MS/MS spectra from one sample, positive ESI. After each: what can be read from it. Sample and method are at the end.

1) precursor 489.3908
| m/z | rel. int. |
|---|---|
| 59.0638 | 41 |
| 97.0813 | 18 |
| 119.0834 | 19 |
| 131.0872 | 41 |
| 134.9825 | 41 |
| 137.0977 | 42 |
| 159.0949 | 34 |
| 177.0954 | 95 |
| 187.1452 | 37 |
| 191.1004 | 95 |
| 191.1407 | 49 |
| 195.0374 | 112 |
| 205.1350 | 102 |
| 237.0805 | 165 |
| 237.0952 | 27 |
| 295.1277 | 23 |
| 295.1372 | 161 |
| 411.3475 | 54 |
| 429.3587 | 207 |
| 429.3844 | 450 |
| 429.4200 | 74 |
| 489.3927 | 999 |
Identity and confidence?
Best ion formula, uncertain: C31H53O4+. This scan alone may not settle the call. Some main peaks are unassigned, so the spectrum may be mixed. Retention time: 5.8 min.

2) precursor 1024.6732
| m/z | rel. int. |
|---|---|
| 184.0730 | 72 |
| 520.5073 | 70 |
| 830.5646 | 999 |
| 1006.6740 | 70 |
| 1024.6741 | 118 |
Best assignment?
C52H98NO18+; most likely C52H97NO18 as [M+H]+. No structure assigned. This scan alone may not settle the call. Estimated probability 0.76. Retention time: 5.8 min.
Fragment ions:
  m/z 830.5646 C44H80NO13+
  m/z 1006.6740 C52H96NO17+ loss of H2O
  m/z 1024.6741 precursor
Ranked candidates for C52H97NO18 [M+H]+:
  25% CCCCCCCCCCCCCC=CC(O)C(COC1OC(CO)C(OC2OC(CO)C(OC3OC(CO)C(O)C(O)C3O)C(O)C2O)C(O)C1O)NC(=O)CCCCCCCCCCCCCCC
  7% CCCCCCCCCCCCCC=CC(O)C(COC1OC(COC2OC(COC3OC(CO)C(O)C(O)C3O)C(O)C(O)C2O)C(O)C(O)C1O)NC(=O)CCCCCCCCCCCCCCC
  4% iGb3Cer d18:1/16:0, CCCCCCCCCCCCCC=CC(O)C(COC1OC(CO)C(OC2OC(CO)C(O)C(OC3OC(CO)C(O)C(O)C3O)C2O)C(O)C1O)NC(=O)CCCCCCCCCCCCCCC
  4% CCCCCCCCCCCCCCCCCCCCCCCCCCCC=CC(O)C(COC1OC(CO)C(OC2OC(CO)C(OC3OC(CO)C(O)C(O)C3O)C(O)C2O)C(O)C1O)NC(C)=O
  60% not listed

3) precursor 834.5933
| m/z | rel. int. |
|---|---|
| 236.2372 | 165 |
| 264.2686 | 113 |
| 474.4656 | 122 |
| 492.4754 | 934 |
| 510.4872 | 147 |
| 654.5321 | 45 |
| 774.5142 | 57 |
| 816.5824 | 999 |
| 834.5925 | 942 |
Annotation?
A weak lead: Hex2Cer 32:1;O2, C44H83NO13, [M+H]+. Estimated probability 0.57. Retention time: 5.3 min.
Fragment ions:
  m/z 236.2372 C16H30N+
  m/z 264.2686 C18H34N+
  m/z 474.4656 C32H60NO+
  m/z 510.4872 C32H64NO3+
  m/z 654.5321 C38H72NO7+
  m/z 816.5824 C44H82NO12+ loss of H2O
  m/z 834.5925 precursor

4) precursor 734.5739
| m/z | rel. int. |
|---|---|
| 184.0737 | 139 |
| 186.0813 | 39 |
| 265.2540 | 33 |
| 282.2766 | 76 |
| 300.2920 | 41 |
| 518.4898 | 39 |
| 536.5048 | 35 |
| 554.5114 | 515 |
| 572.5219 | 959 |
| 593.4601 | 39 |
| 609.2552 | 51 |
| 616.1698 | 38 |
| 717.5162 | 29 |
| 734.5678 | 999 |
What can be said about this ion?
Mass differences fit C6H10O5 to 572.5219, C6H12O6 to 554.5114. Retention time: 5.8 min.

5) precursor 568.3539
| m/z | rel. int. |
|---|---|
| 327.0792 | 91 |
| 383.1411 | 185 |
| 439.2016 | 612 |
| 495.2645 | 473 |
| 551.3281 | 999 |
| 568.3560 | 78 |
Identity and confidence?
C34H51NO4P+; most likely C34H47O4P as [M+NH4]+. No structure assigned. Estimated probability 0.90. Retention time: 5.7 min.
Fragment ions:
  m/z 327.0792 C18H16O4P+
  m/z 383.1411 C22H24O4P+
  m/z 495.2645 C30H40O4P+ loss of C4H11N
  m/z 551.3281 C34H48O4P+ loss of NH3
  m/z 568.3560 precursor
Ranked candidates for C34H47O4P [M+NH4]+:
  22% bis(2,4-ditert-butylphenyl) phenyl phosphate, CC(C)(C)c1ccc(OP(=O)(Oc2ccccc2)Oc2ccc(C(C)(C)C)cc2C(C)(C)C)c(C(C)(C)C)c1
  12% CC(C)(C)c1ccc(OP(=O)(Oc2ccc(C(C)(C)C)cc2)Oc2ccc(C(C)(C)C)cc2C(C)(C)C)cc1 (in silico)
  66% not listed

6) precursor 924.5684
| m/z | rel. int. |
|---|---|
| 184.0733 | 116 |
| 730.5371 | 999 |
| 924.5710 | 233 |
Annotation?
Best ion formula, uncertain: C51H84NNaO10P+. Another ion of the same compound would help confirm this. Retention time: 5.7 min.

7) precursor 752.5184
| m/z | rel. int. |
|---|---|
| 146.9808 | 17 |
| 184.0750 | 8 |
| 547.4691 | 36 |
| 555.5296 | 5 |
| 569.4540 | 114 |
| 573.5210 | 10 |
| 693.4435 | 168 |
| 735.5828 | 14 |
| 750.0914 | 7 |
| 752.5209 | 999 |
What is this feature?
The ion is C40H76NNaO8P+. Retention time: 5.7 min.

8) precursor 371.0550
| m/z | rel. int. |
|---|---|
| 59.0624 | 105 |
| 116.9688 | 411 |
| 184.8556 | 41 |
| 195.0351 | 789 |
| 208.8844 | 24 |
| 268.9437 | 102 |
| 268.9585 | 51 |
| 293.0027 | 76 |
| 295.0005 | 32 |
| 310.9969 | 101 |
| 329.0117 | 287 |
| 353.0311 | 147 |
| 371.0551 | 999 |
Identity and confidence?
Likely metal adduct ion. Estimated probability 0.78. Retention time: 5.5 min.

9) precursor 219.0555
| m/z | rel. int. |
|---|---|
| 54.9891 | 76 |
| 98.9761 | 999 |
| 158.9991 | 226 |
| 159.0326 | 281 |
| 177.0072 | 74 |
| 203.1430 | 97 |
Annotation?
Likely metal adduct ion. Estimated probability 0.60. Retention time: 5.2 min.

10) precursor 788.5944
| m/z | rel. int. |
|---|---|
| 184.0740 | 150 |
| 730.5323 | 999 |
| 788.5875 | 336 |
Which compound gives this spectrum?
Best ion formula, uncertain: C44H85NO8P+. The selected precursor is its M+2 isotope peak. Retention time: 5.7 min.

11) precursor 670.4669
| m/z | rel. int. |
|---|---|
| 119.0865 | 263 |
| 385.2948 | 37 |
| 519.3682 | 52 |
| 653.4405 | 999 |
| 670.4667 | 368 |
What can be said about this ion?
C40H64NO7+; most likely C40H60O7 as [M+NH4]+. No structure assigned. This scan alone may not settle the call. Estimated probability 0.73. Retention time: 5.5 min.
Fragment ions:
  m/z 119.0865 C9H11+
  m/z 519.3682 C31H51O6+
  m/z 653.4405 C40H61O7+ loss of NH3
  m/z 670.4667 precursor
Ranked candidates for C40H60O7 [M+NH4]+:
  27% CCCCCCCCCCCCCCCCCC(=O)OCC(O)C1OC(c2ccc(C)cc2)OC2COC(c3ccc(C)cc3)OC21
  73% not listed

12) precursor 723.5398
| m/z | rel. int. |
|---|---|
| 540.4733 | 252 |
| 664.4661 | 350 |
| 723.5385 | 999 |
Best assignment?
A weak lead: SM 34:2;O2, C39H77N2O6P, [M+Na]+. Estimated probability 0.55. Retention time: 5.3 min.
Fragment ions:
  m/z 664.4661 C36H68NNaO6P+ loss of C3H9N
  m/z 723.5385 precursor

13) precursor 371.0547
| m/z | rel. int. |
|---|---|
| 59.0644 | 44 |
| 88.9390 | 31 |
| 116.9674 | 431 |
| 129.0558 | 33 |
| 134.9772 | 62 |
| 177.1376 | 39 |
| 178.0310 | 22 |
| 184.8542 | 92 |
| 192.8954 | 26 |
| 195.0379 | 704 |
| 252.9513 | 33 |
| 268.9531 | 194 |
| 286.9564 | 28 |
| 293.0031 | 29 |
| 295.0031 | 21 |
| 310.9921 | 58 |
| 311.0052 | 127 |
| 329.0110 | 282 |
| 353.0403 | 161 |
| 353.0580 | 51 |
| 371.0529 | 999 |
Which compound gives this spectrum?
Likely metal adduct ion. Estimated probability 0.78. Retention time: 5.2 min.

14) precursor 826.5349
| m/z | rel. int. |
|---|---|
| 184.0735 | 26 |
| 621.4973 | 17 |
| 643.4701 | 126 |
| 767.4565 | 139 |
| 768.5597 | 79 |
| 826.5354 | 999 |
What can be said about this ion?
The ion is C46H78NNaO8P+. Retention time: 5.8 min.

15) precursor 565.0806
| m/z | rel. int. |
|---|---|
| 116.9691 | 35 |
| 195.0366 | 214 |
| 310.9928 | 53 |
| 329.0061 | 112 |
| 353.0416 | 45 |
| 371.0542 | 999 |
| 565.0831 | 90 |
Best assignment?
Candidate ion formulas, none certain: C16H27N2O16P2+ (93% of fragment height). Retention time: 5.2 min.

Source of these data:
Source: Homo sapiens
Run details: material: fasted plasma; method: positive mode QTOF; clinical group: healthy control
Project: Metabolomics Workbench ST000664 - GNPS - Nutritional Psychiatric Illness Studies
